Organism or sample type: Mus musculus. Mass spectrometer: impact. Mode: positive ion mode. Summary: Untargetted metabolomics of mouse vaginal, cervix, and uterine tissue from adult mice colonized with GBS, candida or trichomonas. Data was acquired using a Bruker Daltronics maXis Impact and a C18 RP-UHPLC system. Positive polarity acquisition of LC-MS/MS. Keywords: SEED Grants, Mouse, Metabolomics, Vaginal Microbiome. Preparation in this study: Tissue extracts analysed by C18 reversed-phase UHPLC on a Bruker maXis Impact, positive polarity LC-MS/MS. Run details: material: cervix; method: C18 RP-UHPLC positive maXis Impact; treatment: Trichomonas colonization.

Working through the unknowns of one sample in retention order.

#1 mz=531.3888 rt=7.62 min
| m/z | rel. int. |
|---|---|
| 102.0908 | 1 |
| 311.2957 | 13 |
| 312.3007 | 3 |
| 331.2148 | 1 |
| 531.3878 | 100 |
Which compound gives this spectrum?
Tentative composition C27H56NaO8+. Likely class: Organooxygen compounds. Another ion of the same compound would help confirm this. Confidence 0.73.
Peaks:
  m/z 311.2957 C20H39O2+
  m/z 331.2148 C15H32NaO6+
  m/z 531.3878 precursor

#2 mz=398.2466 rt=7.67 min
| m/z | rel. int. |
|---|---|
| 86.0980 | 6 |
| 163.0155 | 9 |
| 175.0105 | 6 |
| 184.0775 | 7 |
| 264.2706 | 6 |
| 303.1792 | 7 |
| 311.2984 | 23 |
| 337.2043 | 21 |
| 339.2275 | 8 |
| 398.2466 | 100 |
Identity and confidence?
Composition C26H33NNaO+; not identified further. Another ion of the same compound would help confirm this.

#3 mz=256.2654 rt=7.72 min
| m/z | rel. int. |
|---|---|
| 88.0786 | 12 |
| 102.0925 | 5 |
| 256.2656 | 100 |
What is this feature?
Composition C16H34NO+; not identified further. This scan alone may not settle the call.

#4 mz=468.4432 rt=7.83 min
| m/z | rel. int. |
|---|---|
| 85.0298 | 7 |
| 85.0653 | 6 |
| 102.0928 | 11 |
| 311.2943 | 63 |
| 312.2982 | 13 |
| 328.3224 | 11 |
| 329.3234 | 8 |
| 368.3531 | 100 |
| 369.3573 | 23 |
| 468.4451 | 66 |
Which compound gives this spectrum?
[M+H]+ of C29H57NO3; a weak lead is CCCCCCCCCCCCCCCCCC(=O)OCCN1C(C)(C)CC(O)CC1(C)C or something close to it. Likely class: Fatty Acyls. Confidence 0.62.
Peaks:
  m/z 85.0298 C4H5O2+
  m/z 85.0653 C5H9O+
  m/z 102.0928 C5H12NO+
  m/z 328.3224 C20H42NO2+
  m/z 368.3531 C23H46NO2+
  m/z 468.4451 precursor
Chance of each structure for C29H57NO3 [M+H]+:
  CCCCCCCCCCCCCCCCCC(=O)OCCN1C(C)(C)CC(O)CC1(C)C, p=0.62
  none of these, p=0.38

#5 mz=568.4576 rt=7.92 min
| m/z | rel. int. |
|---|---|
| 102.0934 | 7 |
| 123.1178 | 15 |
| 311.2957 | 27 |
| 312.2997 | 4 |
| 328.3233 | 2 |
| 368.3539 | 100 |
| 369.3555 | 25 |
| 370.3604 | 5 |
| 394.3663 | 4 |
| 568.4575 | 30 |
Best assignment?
Ion C33H62NO6+, likely [M+H]+ of C33H61NO6; structure open. Confidence 0.85.
Peaks:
  m/z 102.0934 C5H12NO+
  m/z 123.1178 C9H15+
  m/z 311.2957 C20H39O2+
  m/z 368.3539 C23H46NO2+
  m/z 568.4575 precursor
Chance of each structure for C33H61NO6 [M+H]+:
  CCCCCCCCCCCCCCCCCC(=O)OCCN1C(C)(C)CC(OC(=O)CCC(=O)O)CC1(C)C (in silico), p=0.21
  none of these, p=0.79

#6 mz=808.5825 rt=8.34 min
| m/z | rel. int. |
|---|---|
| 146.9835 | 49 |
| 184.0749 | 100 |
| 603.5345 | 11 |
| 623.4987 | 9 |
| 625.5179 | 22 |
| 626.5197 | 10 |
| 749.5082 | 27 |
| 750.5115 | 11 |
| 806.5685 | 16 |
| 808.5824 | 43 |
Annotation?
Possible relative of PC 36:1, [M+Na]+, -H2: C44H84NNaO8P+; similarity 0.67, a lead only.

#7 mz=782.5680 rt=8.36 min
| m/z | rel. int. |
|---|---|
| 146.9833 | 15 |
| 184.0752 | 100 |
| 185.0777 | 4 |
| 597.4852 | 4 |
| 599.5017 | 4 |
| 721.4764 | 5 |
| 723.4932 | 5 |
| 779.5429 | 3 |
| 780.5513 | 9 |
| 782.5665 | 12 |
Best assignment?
Tentative composition C44H81NO8P+. Likely class: Glycerophospholipids. Confidence 0.70.
Peaks:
  m/z 184.0752 C5H15NO4P+

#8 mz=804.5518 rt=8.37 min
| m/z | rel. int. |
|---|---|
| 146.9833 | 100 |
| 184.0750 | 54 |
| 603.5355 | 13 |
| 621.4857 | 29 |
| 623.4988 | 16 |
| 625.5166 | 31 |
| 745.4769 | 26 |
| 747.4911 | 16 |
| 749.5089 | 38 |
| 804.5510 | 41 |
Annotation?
Tentative composition C44H80NNaO8P+. Likely class: Glycerophospholipids. Confidence 0.51.
Peaks:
  m/z 146.9833 C2H5NaO4P+
  m/z 804.5510 precursor

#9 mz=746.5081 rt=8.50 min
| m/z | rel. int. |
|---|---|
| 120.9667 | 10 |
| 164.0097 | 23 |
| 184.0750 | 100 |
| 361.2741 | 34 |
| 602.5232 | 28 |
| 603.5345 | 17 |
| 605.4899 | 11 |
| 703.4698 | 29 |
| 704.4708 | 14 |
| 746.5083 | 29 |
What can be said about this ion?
Tentative composition C41H74NNaO7P+. Confidence 0.59.
Peaks:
  m/z 164.0097 C2H8NNaO4P+
  m/z 602.5232 C38H68NO4+
  m/z 703.4698 C39H69NaO7P+ loss of C2H5N
  m/z 746.5083 precursor

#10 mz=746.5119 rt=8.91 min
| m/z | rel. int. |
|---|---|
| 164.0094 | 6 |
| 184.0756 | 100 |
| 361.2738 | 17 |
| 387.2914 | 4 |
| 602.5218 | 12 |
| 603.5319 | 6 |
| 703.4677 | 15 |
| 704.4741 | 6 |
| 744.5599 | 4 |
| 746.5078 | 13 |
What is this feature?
Tentative composition C41H74NNaO7P+. Confidence 0.59.
Peaks:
  m/z 164.0094 C2H8NNaO4P+
  m/z 361.2738 C21H38NaO3+
  m/z 703.4677 C39H69NaO7P+ loss of C2H5N
  m/z 704.4741 C38H68NNaO7P+ loss of C3H6
  m/z 746.5078 precursor

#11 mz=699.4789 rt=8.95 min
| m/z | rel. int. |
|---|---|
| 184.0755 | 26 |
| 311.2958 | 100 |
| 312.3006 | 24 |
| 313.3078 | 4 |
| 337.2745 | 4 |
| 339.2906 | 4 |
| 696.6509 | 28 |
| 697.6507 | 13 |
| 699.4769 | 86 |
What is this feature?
Tentative composition C37H68N2O8P+.
Peaks:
  m/z 184.0755 C5H15NO4P+
  m/z 311.2958 C20H39O2+
  m/z 339.2906 C21H39O3+
  m/z 699.4769 precursor

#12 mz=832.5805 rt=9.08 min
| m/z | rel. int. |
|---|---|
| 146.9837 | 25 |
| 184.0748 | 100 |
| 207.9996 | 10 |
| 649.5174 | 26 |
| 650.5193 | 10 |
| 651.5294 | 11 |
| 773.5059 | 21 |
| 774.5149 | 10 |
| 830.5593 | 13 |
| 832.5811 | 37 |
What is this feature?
Tentative composition C48H83NO8P+. This scan alone may not settle the call. Confidence 0.52.
Peaks:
  m/z 184.0748 C5H15NO4P+
  m/z 774.5149 C44H73NO8P+ loss of C4H10

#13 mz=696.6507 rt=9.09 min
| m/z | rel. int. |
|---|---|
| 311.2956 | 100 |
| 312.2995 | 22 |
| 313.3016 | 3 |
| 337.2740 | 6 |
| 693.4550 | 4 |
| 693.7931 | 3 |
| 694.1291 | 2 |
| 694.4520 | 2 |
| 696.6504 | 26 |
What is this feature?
Tentative composition C43H86NO5+. Confidence 0.61.
Peaks:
  m/z 311.2956 C20H39O2+
  m/z 337.2740 C21H37O3+
  m/z 696.6504 precursor
Chance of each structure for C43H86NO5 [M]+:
  2-hydroxyethyl-methyl-bis(2-octadecanoyloxyethyl)azanium, CCCCCCCCCCCCCCCCCC(=O)OCC[N+](C)(CCO)CCOC(=O)CCCCCCCCCCCCCCCCC, p=0.48
  none of these, p=0.52

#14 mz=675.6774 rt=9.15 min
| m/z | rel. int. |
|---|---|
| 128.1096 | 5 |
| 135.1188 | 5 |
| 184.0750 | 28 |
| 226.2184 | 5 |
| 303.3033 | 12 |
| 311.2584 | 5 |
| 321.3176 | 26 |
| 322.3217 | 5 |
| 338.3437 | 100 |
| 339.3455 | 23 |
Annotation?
Tentative composition C44H87N2O2+. Confidence 0.85.
Peaks:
  m/z 128.1096 C7H14NO+
  m/z 135.1188 C10H15+
  m/z 226.2184 C14H28NO+
  m/z 303.3033 C17H39N2O2+
  m/z 321.3176 C22H41O+
  m/z 338.3437 C22H44NO+

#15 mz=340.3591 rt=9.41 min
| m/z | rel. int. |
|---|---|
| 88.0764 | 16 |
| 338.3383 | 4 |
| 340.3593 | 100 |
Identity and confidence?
Ion C22H46NO+, likely [M+H]+ of C22H45NO; structure open. This scan alone may not settle the call. Confidence 0.91.
Peaks:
  m/z 88.0764 C4H10NO+
  m/z 340.3593 precursor
Chance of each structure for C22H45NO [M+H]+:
  N-octadecylbutanamide, CCCCCCCCCCCCCCCCCCNC(=O)CCC, p=0.32
  4-octadecylmorpholine, CCCCCCCCCCCCCCCCCCN1CCOCC1, p=0.04
  Docosanamide, CCCCCCCCCCCCCCCCCCCCCC(N)=O, p=0.03
  2-methyl-N-octadecylpropanamide, CCCCCCCCCCCCCCCCCCNC(=O)C(C)C, p=0.03
  none of these, p=0.58
